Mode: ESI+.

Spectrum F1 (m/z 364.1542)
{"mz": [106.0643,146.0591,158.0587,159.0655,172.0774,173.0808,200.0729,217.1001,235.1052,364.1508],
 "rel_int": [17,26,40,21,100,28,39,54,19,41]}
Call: Unassigned. tR 6.4 min.

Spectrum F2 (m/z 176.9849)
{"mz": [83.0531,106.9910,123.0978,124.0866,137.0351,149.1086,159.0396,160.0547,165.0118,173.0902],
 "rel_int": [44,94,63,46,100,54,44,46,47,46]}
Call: No confident match or formula. tR 6.4 min.

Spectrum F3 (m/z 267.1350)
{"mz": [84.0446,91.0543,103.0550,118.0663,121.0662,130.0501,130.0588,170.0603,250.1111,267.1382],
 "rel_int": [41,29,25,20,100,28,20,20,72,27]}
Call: Best ion formula, uncertain: C13H19N2O4+. tR 6.4 min.
Ranked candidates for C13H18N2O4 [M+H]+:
- 18% gamma-glutamyltyramine, NC(CCC(=O)NCCc1ccc(O)cc1)C(=O)O
- 8% NC(=O)CCC(NCCc1ccc(O)cc1)C(=O)O
- 74% other
